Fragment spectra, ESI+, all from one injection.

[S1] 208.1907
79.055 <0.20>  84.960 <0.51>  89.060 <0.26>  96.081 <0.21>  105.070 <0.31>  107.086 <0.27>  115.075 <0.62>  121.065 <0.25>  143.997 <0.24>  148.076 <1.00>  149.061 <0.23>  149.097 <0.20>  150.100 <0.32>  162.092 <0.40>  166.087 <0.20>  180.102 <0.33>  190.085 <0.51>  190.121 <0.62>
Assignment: Ion formula probably C10H26NO3+. The call may need more than this one scan. RT = 5.0 min

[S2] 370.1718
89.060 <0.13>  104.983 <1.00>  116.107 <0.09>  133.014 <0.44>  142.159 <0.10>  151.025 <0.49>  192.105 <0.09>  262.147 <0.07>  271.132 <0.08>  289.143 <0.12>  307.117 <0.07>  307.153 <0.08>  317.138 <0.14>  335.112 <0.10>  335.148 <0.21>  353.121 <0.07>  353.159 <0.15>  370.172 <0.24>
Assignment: Fragments with one fitting formula: 142.159 C9H20N+, 116.107 C6H14NO+, 89.060 C4H9O2+. RT = 5.0 min

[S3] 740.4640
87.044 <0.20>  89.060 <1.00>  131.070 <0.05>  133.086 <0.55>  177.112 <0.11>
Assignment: Likely HO-PEG16-OH, OCCOCCOCCOCCOCCOCCOCCOCCOCCOCCOCCOCCOCCOCCOCCOCCO (C32H66O17, [M+NH4]+). Likely class: Organooxygen compounds. RT = 5.0 min.
Chance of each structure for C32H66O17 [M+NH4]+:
HO-PEG16-OH, OCCOCCOCCOCCOCCOCCOCCOCCOCCOCCOCCOCCOCCOCCOCCOCCO (84%)
other (16%)
Fragment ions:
177.112 C8H17O4+ (*CCOCCOCCOCCO)
133.086 C6H13O3+ (*CCOCCOCCO)
131.070 C6H11O3+
89.060 C4H9O2+ (*CCOCCO)
87.044 C4H7O2+

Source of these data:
Source given for the study: environmental samples
MS platform: Q Exactive
Study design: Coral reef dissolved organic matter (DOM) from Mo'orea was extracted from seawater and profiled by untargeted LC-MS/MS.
Method: Q Exactive LC-MS/MS, PPL extract
Setting: coral reef, Mo'orea
Material: seawater DOM (PPL extract)
Project: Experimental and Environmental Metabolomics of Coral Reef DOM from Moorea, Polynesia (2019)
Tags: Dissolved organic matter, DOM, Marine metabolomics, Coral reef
